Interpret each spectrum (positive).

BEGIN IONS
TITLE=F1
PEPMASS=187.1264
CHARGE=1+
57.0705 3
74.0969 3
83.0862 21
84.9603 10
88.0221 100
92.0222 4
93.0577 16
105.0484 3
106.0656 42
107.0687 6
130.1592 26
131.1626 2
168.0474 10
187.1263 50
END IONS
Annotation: [M+H]+ of C9H18N2S; a weak lead is 3-cyclohexyl-1,1-dimethylthiourea, CN(C)C(=S)NC1CCCCC1 or something close to it. Estimated probability 0.52. RT 13.1 min.
Candidates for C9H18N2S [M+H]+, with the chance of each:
  3-cyclohexyl-1,1-dimethylthiourea, CN(C)C(=S)NC1CCCCC1: 36%
  none of these: 64%
Peak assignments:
  83.0862: C6H11+
  88.0221: C3H6NS+
  93.0577: C6H7N+•
  187.1263: C9H19N2S+ (precursor)

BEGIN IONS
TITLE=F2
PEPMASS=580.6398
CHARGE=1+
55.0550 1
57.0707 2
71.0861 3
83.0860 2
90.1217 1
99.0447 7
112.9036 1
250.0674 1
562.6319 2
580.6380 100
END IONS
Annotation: Best ion formula, uncertain: C39H82NO+. RT 13.2 min.

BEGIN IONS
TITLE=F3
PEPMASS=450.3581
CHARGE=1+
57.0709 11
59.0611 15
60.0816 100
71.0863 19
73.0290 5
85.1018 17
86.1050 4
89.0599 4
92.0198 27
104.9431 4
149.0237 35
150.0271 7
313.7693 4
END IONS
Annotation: Small ions: 85.1018 C6H13+, 71.0863 C5H11+, 59.0611 C2H7N2+. No formula scored well. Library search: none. RT 13.1 min.

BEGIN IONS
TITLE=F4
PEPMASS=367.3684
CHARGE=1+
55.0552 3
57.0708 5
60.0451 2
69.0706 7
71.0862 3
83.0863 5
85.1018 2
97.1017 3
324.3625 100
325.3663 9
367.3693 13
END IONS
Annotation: Ion C23H47N2O+, likely [M+H]+ of C23H46N2O; structure open. RT 13.2 min.

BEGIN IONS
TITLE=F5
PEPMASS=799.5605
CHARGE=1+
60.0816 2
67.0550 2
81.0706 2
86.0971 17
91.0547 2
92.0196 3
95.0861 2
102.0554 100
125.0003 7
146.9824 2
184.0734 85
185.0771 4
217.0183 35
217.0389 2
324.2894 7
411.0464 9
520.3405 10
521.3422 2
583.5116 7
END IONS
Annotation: Small ions: 102.0554 C4H8NO2+, 86.0971 C5H12N+. No formula scored well. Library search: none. RT 13.2 min.

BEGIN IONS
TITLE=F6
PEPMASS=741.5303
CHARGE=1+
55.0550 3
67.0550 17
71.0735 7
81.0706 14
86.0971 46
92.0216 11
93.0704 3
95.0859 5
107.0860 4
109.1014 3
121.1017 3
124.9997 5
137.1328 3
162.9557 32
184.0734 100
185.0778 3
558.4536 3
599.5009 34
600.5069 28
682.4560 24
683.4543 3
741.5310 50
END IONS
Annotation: Small ions: 95.0859 C7H11+, 86.0971 C5H12N+, 81.0706 C6H9+, 67.0550 C5H7+. No formula scored well. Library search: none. RT 13.2 min.

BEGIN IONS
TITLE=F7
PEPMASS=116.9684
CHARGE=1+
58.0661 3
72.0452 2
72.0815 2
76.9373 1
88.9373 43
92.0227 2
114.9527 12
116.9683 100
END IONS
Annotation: Likely inorganic or metal-containing ion. Estimated probability 0.80. RT 13.2 min.

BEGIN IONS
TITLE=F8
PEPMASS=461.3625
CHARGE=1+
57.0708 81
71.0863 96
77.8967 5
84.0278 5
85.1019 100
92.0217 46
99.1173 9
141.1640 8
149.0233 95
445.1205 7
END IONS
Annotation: [M+H]+ of C29H48O4; a weak lead is CC(C)CCCCCCCCOC(=O)c1ccccc1C(=O)OCCCCCCCC(C)C or something close to it. Estimated probability 0.51. RT 13.2 min.
Candidates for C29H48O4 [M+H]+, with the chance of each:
  CC(C)CCCCCCCCOC(=O)c1ccccc1C(=O)OCCCCCCCC(C)C: 16%
  1-O-decyl 2-O-undecyl benzene-1,2-dicarboxylate, CCCCCCCCCCCOC(=O)c1ccccc1C(=O)OCCCCCCCCCC: 8%
  CC(C)CCCCCCCCCCOC(=O)c1ccccc1C(=O)OCCCCCC(C)C: 5%
  1-O-decyl 2-O-(9-methyldecyl) benzene-1,2-dicarboxylate, CCCCCCCCCCOC(=O)c1ccccc1C(=O)OCCCCCCCCC(C)C: 4%
  2-O-(8-methylnonyl) 1-O-undecyl benzene-1,2-dicarboxylate, CCCCCCCCCCCOC(=O)c1ccccc1C(=O)OCCCCCCCC(C)C: 3%
  none of these: 64%
Peak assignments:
  57.0708: C4H9+
  71.0863: C5H11+
  85.1019: C6H13+
  99.1173: C7H15+
  141.1640: C10H21+
  149.0233: C8H5O3+

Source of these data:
Organism: Homo sapiens
Instrument: Q-Exactive MS
Study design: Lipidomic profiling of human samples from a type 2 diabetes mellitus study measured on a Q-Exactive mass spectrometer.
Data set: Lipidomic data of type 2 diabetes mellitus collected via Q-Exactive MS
